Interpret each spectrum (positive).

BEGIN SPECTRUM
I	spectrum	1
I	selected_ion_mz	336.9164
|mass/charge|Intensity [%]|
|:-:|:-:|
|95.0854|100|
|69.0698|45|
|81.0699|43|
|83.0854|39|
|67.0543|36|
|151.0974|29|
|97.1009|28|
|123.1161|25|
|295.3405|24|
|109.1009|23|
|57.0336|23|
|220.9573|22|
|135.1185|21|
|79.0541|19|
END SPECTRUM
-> Fragments with one fitting formula: 123.1161 C9H15+, 109.1009 C8H13+, 97.1009 C7H13+, 95.0854 C7H11+, 83.0854 C6H11+, 81.0699 C6H9+, 79.0541 C6H7+, 69.0698 C5H9+, 67.0543 C5H7+, 57.0336 C3H5O+. No confident formula. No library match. Eluted at 18.8 min. Energy setting: 27.5.

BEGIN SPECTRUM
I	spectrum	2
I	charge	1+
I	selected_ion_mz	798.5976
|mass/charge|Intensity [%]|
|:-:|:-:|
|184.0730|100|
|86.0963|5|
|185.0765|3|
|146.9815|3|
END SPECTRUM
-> Ion formula probably C45H85NO8P+. Eluted at 18.8 min. Energy setting: 27.5.
Fragment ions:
86.0963 C5H12N+

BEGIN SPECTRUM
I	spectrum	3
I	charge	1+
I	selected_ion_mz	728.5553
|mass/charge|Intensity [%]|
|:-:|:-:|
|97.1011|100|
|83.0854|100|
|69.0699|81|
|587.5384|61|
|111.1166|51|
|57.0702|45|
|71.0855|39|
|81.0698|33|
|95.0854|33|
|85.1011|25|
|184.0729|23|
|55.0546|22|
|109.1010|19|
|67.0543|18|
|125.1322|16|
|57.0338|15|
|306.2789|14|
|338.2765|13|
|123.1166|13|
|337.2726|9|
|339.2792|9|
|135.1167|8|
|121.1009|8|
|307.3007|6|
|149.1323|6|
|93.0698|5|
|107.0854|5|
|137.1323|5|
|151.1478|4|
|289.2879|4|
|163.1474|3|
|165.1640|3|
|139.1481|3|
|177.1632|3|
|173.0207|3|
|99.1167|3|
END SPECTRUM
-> Ion formula probably C41H79NO7P+. Confidence 0.90. Eluted at 18.8 min. Energy setting: 27.5.
Fragment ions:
55.0546 C4H7+
57.0338 C3H5O+
57.0702 C4H9+
67.0543 C5H7+
69.0699 C5H9+
71.0855 C5H11+
81.0698 C6H9+
83.0854 C6H11+
85.1011 C6H13+
93.0698 C7H9+
95.0854 C7H11+
97.1011 C7H13+
107.0854 C8H11+
109.1010 C8H13+
111.1166 C8H15+
121.1009 C9H13+
123.1166 C9H15+
125.1322 C9H17+
135.1167 C10H15+
137.1323 C10H17+
149.1323 C11H17+
151.1478 C11H19+
306.2789 C20H36NO+
337.2726 C21H37O3+
587.5384 C39H71O3+

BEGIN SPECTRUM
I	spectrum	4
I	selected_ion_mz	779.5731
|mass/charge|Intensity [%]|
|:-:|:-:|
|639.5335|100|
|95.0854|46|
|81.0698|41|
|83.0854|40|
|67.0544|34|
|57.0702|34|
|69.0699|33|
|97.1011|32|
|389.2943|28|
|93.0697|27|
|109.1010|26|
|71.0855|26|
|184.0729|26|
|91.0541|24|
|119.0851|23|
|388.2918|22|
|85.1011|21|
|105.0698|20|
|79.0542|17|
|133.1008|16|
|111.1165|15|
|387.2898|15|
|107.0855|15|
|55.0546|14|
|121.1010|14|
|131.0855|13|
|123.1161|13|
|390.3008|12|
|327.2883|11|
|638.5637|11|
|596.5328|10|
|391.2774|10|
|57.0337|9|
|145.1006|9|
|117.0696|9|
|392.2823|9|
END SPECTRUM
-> Fragments with one fitting formula: 145.1006 C11H13+, 133.1008 C10H13+, 131.0855 C10H11+, 123.1161 C9H15+, 121.1010 C9H13+, 119.0851 C9H11+, 117.0696 C9H9+, 111.1165 C8H15+, 109.1010 C8H13+, 107.0855 C8H11+, 105.0698 C8H9+, 97.1011 C7H13+, 95.0854 C7H11+, 93.0697 C7H9+, 91.0541 C7H7+, 85.1011 C6H13+, 83.0854 C6H11+, 81.0698 C6H9+, 79.0542 C6H7+, 71.0855 C5H11+, 69.0699 C5H9+, 67.0544 C5H7+, 57.0702 C4H9+, 57.0337 C3H5O+, 55.0546 C4H7+. Commonly read as 91.0541 (benzyl or tropylium), though other structures fit. No confident formula. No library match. Eluted at 18.9 min. Energy setting: 27.5.

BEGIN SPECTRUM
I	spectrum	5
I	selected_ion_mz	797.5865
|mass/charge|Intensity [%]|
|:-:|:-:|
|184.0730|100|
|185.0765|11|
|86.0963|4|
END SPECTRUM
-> Ion formula probably C45H83NO8P+. The spectrum may be mixed. Eluted at 18.9 min. Energy setting: 27.5.

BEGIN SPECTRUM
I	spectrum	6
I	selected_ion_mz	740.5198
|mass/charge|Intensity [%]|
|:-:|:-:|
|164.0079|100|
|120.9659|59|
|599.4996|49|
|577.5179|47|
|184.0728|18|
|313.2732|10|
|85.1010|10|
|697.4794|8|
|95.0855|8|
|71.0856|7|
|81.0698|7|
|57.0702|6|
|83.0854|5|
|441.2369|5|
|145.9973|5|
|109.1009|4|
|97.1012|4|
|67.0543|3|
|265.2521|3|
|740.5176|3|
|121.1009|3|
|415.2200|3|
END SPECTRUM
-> Ion formula probably C39H76NNaO8P+. Likely class: Glycerophospholipids. Confidence 0.88. Eluted at 18.9 min. Energy setting: 27.5.
Fragment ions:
57.0702 C4H9+
71.0856 C5H11+
81.0698 C6H9+
83.0854 C6H11+
85.1010 C6H13+
95.0855 C7H11+
109.1009 C8H13+
145.9973 C2H6NNaO3P+
164.0079 C2H8NNaO4P+
313.2732 C19H37O3+
441.2369 C21H39NaO6P+
599.4996 C37H68NaO4+
740.5176 precursor

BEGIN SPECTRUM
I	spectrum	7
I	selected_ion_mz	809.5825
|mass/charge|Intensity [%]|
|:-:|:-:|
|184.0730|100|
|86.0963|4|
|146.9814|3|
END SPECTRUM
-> Ion formula probably C44H84NNaO8P+. Likely class: Glycerophospholipids. The selected precursor is its M+1 isotope peak. Confidence 0.75. Eluted at 18.9 min. Energy setting: 27.5.

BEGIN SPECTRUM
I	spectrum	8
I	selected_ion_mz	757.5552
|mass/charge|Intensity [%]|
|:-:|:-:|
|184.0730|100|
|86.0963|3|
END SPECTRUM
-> The ion is C42H79NO8P+. The selected precursor is its M+1 isotope peak. Confidence 0.92. The spectrum may be mixed. Eluted at 18.9 min. Energy setting: 27.5.

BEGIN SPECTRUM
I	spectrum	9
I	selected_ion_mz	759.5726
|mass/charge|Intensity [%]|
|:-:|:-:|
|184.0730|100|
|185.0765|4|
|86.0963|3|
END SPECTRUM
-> Likely the lipid PC 34:2 (C42H80NO8P, [M+H]+). The selected precursor is its M+1 isotope peak. Confidence 0.88. The spectrum may be mixed. Eluted at 18.9 min. Energy setting: 27.5.

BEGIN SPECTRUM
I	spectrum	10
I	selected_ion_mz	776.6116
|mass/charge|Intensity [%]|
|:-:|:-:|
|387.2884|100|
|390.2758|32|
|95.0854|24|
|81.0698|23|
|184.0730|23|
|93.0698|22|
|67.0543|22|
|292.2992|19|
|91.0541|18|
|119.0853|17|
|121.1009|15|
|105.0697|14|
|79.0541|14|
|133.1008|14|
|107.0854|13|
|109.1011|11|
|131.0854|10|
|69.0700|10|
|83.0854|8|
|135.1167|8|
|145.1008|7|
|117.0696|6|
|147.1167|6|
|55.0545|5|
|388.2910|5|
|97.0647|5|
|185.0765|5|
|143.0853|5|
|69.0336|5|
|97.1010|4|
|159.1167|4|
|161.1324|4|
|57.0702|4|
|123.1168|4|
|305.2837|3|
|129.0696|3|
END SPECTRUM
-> Fragments with one fitting formula: 147.1167 C11H15+, 145.1008 C11H13+, 135.1167 C10H15+, 133.1008 C10H13+, 131.0854 C10H11+, 121.1009 C9H13+, 119.0853 C9H11+, 117.0696 C9H9+, 109.1011 C8H13+, 107.0854 C8H11+, 105.0697 C8H9+, 97.0647 C6H9O+, 95.0854 C7H11+, 93.0698 C7H9+, 91.0541 C7H7+, 83.0854 C6H11+, 81.0698 C6H9+, 79.0541 C6H7+, 69.0700 C5H9+, 67.0543 C5H7+, 55.0545 C4H7+. Commonly read as 91.0541 (benzyl or tropylium), though other structures fit. No confident formula. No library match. The spectrum may be mixed. Eluted at 18.9 min. Energy setting: 27.5.

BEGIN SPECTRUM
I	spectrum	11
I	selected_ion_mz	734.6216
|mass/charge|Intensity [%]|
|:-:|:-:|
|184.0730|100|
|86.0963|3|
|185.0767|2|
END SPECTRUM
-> Lipid SM 36:0;O2 (C41H85N2O6P, [M+H]+); chains and positions are not fixed. The selected precursor is its M+1 isotope peak. Confidence 0.93. The spectrum may be mixed. Eluted at 19.0 min. Energy setting: 27.5.

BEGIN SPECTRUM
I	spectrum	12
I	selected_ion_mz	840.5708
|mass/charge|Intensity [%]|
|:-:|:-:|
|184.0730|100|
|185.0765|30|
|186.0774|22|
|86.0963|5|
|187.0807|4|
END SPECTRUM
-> Ion formula probably C46H83NO10P+. Confidence 0.81. The spectrum may be mixed. Eluted at 19.0 min. Energy setting: 27.5.
Candidates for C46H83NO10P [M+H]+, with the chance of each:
4% CCCCCC=CCC1OC1CCCCCCCC(=O)OC(COC(=O)CCCCCCCCCCc1oc(CCC)c(C)c1C)COP(=O)(O)OCC[N+](C)(C)C
4% CCCCCC=CCC1OC1CCCCCCCC(=O)OC(COC(=O)CCCCCCCCc1oc(CCCCC)c(C)c1C)COP(=O)(O)OCC[N+](C)(C)C
4% CCCCCC=CCC1OC1CCCCCCCC(=O)OCC(COP(=O)(O)OCC[N+](C)(C)C)OC(=O)CCCCCCCCCCc1oc(CCC)c(C)c1C
3% CCCCCC1OC1CC=CCCCCCCCC(=O)OCC(COP(=O)(O)OCC[N+](C)(C)C)OC(=O)CCCCCCCCCCc1oc(CCC)c(C)c1C
85% not listed
Fragment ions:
86.0963 C5H12N+

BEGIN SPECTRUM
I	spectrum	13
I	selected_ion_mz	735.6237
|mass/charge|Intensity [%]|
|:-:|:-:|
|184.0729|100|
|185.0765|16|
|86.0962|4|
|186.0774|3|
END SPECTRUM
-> Likely the lipid SM 36:0;O2 (C41H85N2O6P, [M+H]+). The selected precursor is its M+2 isotope peak. Confidence 0.82. The spectrum may be mixed. Eluted at 19.0 min. Energy setting: 27.5.

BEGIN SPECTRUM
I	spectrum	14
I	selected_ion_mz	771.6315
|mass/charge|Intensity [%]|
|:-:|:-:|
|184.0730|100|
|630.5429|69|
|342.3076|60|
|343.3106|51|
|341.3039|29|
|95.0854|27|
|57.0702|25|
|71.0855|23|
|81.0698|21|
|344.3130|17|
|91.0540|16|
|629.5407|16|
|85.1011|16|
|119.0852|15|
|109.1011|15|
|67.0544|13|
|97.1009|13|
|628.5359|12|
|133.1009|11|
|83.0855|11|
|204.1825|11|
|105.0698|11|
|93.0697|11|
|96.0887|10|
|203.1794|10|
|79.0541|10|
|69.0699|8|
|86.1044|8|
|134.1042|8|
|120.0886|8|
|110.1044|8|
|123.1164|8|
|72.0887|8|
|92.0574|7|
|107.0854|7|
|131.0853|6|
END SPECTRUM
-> Fragments with one fitting formula: 133.1009 C10H13+, 131.0853 C10H11+, 123.1164 C9H15+, 119.0852 C9H11+, 109.1011 C8H13+, 107.0854 C8H11+, 105.0698 C8H9+, 97.1009 C7H13+, 95.0854 C7H11+, 93.0697 C7H9+, 91.0540 C7H7+, 85.1011 C6H13+, 83.0855 C6H11+, 81.0698 C6H9+, 79.0541 C6H7+, 71.0855 C5H11+, 69.0699 C5H9+, 67.0544 C5H7+, 57.0702 C4H9+. Commonly read as 91.0540 (benzyl or tropylium), though other structures fit. No confident formula. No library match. The spectrum may be mixed. Eluted at 19.0 min. Energy setting: 27.5.

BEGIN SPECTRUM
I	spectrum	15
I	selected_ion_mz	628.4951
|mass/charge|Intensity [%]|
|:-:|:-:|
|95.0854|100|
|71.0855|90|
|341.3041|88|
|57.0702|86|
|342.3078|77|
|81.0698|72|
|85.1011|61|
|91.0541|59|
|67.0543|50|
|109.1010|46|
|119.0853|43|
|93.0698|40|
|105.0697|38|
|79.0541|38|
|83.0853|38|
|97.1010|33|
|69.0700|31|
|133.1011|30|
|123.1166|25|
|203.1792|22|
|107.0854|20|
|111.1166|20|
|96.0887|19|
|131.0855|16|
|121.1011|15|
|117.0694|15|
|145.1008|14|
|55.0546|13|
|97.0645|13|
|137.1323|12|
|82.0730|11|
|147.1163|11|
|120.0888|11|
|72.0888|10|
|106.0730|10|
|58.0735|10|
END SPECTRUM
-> Fragments with one fitting formula: 147.1163 C11H15+, 145.1008 C11H13+, 137.1323 C10H17+, 133.1011 C10H13+, 131.0855 C10H11+, 123.1166 C9H15+, 121.1011 C9H13+, 119.0853 C9H11+, 117.0694 C9H9+, 111.1166 C8H15+, 109.1010 C8H13+, 107.0854 C8H11+, 105.0697 C8H9+, 97.1010 C7H13+, 97.0645 C6H9O+, 95.0854 C7H11+, 93.0698 C7H9+, 91.0541 C7H7+, 85.1011 C6H13+, 83.0853 C6H11+, 81.0698 C6H9+, 79.0541 C6H7+, 71.0855 C5H11+, 69.0700 C5H9+, 67.0543 C5H7+, 57.0702 C4H9+, 55.0546 C4H7+. Commonly read as 91.0541 (benzyl or tropylium), though other structures fit. Ranked ion formulas (unconfirmed): C36H70NO5S+ (score 0.11, explains 94%). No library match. The spectrum may be mixed. Eluted at 19.0 min. Energy setting: 27.5.

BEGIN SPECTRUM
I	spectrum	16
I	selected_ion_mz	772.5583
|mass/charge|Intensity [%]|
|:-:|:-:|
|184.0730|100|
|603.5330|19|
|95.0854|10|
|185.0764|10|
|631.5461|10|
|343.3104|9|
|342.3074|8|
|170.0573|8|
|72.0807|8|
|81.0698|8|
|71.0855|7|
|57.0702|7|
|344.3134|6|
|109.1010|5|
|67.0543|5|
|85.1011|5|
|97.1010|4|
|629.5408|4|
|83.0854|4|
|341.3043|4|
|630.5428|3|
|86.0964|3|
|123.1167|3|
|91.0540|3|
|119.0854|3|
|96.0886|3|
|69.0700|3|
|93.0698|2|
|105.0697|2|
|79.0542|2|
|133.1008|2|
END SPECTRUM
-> Fragments with one fitting formula: 109.1010 C8H13+, 95.0854 C7H11+, 81.0698 C6H9+, 72.0807 C4H10N+, 71.0855 C5H11+, 57.0702 C4H9+. No confident formula. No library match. The spectrum may be mixed. Eluted at 19.1 min. Energy setting: 27.5.

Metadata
Instrument: Thermo Q Exactive Orbitrap
Study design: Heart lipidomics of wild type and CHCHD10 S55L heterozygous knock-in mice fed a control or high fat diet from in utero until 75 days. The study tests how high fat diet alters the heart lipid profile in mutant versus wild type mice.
Sample metadata: run type: pooled QC; method: positive mode; sample source: Heart; material: Heart; chromatography: Reversed phase; Imtakt Cadenza CD-C18 (150 x 2.1mm, 3um)
Study: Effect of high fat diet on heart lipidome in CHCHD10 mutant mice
